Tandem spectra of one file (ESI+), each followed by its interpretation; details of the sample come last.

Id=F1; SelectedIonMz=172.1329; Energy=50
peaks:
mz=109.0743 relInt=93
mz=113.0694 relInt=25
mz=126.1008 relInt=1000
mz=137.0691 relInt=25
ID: Composition C9H18NO2+; not identified further. This scan alone may not settle the call. Much of the strong signal is not assigned to this ion. The spectrum may be mixed. Observed at 4.8 min.

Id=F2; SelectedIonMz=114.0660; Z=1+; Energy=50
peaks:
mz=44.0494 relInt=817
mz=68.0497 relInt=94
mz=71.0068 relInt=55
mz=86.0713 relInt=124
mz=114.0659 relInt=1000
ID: Likely Creatinine, CN1CC(=O)NC1=N (C4H7N3O, [M+H]+). Confidence 0.85. Observed at 4.8 min.
Annotated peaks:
114.0659 precursor
86.0713 C3H8N3+ (loss of CO)
44.0494 C2H6N+ (loss of C2H2N2O)
Chance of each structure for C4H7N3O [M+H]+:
Creatinine, CN1CC(=O)NC1=N: 0.85
none of these: 0.15

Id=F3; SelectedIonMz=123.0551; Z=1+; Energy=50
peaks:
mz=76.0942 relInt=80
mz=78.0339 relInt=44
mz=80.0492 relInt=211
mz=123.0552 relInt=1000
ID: C6H7N2O+; most likely C6H6N2O as [M+H]+. No structure assigned. Confidence 0.85. Observed at 4.8 min.
Annotated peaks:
123.0552 precursor
80.0492 C5H6N+ (loss of HNCO)
78.0339 C5H4N+ (loss of CH3NO)
Chance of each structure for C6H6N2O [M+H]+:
Nicotinamide, NC(=O)c1cccnc1: 0.43
Isonicotinamide, NC(=O)c1ccncc1: 0.09
none of these: 0.48

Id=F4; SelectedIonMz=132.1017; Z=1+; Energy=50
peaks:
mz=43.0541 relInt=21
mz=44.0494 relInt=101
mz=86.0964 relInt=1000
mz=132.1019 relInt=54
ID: Likely Leucine, CC(C)CC(N)C(=O)O or a close isomer (C6H13NO2, [M+H]+). Class: Carboxylic acids and derivatives. Confidence 0.82. Observed at 4.8 min.
Annotated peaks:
132.1019 precursor
86.0964 C5H12N+ (loss of CH2O2)
44.0494 C2H6N+ (loss of C4H8O2)
Chance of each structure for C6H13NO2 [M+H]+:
Leucine, CC(C)CC(N)C(=O)O: 0.82
none of these: 0.18

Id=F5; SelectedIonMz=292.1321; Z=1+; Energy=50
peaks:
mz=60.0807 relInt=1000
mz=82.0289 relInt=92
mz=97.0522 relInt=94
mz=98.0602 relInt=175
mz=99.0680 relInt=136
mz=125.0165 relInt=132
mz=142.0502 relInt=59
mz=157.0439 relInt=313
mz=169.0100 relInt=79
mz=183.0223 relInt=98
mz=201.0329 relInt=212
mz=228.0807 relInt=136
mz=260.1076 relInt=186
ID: Small ions: 98.0602 C5H8NO+, 82.0289 C4H4NO+, 60.0807 C3H10N+. Observed at 4.8 min.

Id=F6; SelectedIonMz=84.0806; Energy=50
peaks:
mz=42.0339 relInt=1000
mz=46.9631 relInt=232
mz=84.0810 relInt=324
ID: C5H10N+; most likely C5H9N as [M+H]+. No structure assigned. This scan alone may not settle the call. Confidence 0.82. Observed at 4.8 min.
Annotated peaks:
84.0810 precursor
42.0339 C2H4N+ (loss of C3H6)

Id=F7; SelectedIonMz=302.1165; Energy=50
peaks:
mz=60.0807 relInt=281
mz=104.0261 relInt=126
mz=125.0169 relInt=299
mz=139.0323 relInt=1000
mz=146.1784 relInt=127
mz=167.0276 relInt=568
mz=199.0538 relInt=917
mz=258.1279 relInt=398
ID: C12H20N3O4S+; most likely C12H19N3O4S as [M+H]+. No structure assigned. Confidence 0.75. Observed at 4.8 min.
Annotated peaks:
199.0538 C8H11N2O2S+
167.0276 C7H7N2OS+
139.0323 C6H7N2S+
125.0169 C5H5N2S+
104.0261 C7H4O+•
60.0807 C3H10N+
Chance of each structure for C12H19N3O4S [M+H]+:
COC(=O)CSc1ncc(CC(C(=O)[O-])[N+](C)(C)C)[nH]1 (in silico): 0.20
none of these: 0.80

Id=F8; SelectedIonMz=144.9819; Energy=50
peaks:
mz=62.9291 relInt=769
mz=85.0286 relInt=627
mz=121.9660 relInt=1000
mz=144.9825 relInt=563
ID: Likely inorganic or metal-containing ion. This scan alone may not settle the call. Confidence 0.78. Observed at 4.8 min.

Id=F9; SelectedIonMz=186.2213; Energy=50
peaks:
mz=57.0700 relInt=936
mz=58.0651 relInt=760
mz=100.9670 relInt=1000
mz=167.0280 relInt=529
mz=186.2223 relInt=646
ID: Composition C12H28N+; not identified further. Class: Organonitrogen compounds. Confidence 0.98. The spectrum may be mixed. Observed at 4.8 min.
Annotated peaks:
186.2223 precursor
58.0651 C3H8N+
57.0700 C4H9+

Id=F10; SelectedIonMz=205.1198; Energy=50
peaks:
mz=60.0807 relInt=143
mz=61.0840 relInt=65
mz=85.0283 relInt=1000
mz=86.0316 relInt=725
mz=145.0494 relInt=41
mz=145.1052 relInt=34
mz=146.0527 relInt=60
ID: Small ions: 85.0283 C4H5O2+, 60.0807 C3H10N+. Possible markers: 85.0283 (the acylcarnitine marker). The spectrum may be mixed. Observed at 4.9 min.

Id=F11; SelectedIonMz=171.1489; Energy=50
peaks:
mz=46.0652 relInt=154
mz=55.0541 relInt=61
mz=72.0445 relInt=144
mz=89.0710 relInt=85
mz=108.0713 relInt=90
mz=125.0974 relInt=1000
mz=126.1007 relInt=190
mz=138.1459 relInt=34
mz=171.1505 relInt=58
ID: Composition C9H19N2O+; not identified further. This scan alone may not settle the call. The spectrum may be mixed. Observed at 4.9 min.

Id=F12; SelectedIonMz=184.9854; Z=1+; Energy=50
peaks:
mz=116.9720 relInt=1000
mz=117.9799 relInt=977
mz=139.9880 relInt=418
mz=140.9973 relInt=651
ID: Likely inorganic or metal-containing ion. This scan alone may not settle the call. Confidence 0.78. Observed at 4.9 min.

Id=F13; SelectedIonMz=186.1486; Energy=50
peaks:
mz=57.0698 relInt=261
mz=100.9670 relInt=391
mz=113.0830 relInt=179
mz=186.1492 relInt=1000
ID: C10H20NO2+; most likely C10H19NO2 as [M+H]+. No structure assigned. Confidence 0.87. The spectrum may be mixed. Observed at 4.9 min.
Annotated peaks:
186.1492 precursor
57.0698 C4H9+

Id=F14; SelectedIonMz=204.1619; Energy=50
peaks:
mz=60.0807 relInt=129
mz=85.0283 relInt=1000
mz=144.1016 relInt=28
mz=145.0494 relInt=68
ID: No annotation. The spectrum may be mixed. Observed at 4.9 min.

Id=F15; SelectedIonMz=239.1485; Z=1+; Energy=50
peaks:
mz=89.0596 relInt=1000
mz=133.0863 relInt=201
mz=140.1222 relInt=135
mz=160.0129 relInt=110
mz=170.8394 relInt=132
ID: [M+H]+ of C10H22O6; best candidate, uncertain: pentaethylene glycol, OCCOCCOCCOCCOCCO. Confidence 0.59. Observed at 4.9 min.
Annotated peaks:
133.0863 C6H13O3+
89.0596 C4H9O2+
Chance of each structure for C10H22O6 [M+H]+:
pentaethylene glycol, OCCOCCOCCOCCOCCO: 0.59
none of these: 0.41

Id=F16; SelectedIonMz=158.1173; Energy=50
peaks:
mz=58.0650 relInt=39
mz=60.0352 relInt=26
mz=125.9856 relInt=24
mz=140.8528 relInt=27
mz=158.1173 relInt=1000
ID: C8H16NO2+; most likely C8H15NO2 as [M+H]+. No structure assigned. Observed at 4.9 min.

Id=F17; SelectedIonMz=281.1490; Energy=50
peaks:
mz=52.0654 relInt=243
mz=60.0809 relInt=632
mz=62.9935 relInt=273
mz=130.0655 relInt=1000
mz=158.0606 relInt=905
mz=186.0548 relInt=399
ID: Ion formula probably C14H21N2O4+. This ion alone may not settle the call. Confidence 0.81. Observed at 4.9 min.
Annotated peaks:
186.0548 C11H8NO2+ (loss of C3H13NO2)
130.0655 C9H8N+
60.0809 C3H10N+

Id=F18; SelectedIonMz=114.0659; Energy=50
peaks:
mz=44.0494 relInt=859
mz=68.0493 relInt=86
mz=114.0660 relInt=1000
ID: C4H8N3O+; most likely C4H7N3O as [M+H]+. No structure assigned. Confidence 0.88. Observed at 4.9 min.
Annotated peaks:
114.0660 precursor
44.0494 C2H6N+ (loss of C2H2N2O)
Chance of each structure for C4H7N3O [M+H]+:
Creatinine, CN1CC(=O)NC1=N: 0.41
none of these: 0.59

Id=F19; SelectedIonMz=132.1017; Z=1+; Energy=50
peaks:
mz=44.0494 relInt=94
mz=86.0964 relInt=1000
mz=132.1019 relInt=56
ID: Likely Leucine, CC(C)CC(N)C(=O)O or a close isomer (C6H13NO2, [M+H]+). Class: Carboxylic acids and derivatives. Confidence 0.82. Observed at 4.9 min.
Annotated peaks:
132.1019 precursor
86.0964 C5H12N+ (loss of CH2O2)
44.0494 C2H6N+ (loss of C4H8O2)
Chance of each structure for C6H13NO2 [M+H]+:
Leucine, CC(C)CC(N)C(=O)O: 0.82
none of these: 0.18

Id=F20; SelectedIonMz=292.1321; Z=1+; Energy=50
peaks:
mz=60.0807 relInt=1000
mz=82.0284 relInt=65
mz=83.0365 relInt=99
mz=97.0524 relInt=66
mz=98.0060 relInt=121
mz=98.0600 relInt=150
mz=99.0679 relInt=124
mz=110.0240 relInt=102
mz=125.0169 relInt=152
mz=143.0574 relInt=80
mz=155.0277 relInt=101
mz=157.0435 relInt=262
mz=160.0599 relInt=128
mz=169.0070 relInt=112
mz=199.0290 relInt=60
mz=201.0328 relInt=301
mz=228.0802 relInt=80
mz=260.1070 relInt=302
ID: Precursor loses CH4O to 260.1070. Small ions: 160.0599 C6H10NO4+, 110.0240 C5H4NO2+, 98.0600 C5H8NO+, 82.0284 C4H4NO+, 60.0807 C3H10N+. Candidate ion formulas, none certain: C19H18NO2+ (53% of fragment height). Observed at 4.9 min.

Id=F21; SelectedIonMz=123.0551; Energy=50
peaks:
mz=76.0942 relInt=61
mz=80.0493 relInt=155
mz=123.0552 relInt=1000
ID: C6H7N2O+; most likely C6H6N2O as [M+H]+. No structure assigned. This scan alone may not settle the call. Confidence 0.78. Observed at 4.9 min.
Annotated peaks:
123.0552 precursor
80.0493 C5H6N+ (loss of HNCO)
Chance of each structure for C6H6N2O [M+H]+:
Nicotinamide, NC(=O)c1cccnc1: 0.39
Isonicotinamide, NC(=O)c1ccncc1: 0.08
4H-pyrrolo[1,2-e][1,2,5]oxadiazine, C1=NOc2cccn2C1: 0.04
none of these: 0.49

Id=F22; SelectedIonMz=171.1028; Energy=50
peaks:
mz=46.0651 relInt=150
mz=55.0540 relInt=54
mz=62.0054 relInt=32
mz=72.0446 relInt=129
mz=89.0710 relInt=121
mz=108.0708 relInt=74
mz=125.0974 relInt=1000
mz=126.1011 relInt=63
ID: Precursor loses CH2O2 to 125.0974. Small ions: 55.0540 C4H7+. Observed at 4.9 min.

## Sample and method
Species: Homo sapiens (uninfected)
Instrument: Thermo Orbitrap Exploris 240
Health: uninfected
Time: 8 h
Dose: 41 µM
Material: red blood cells
Run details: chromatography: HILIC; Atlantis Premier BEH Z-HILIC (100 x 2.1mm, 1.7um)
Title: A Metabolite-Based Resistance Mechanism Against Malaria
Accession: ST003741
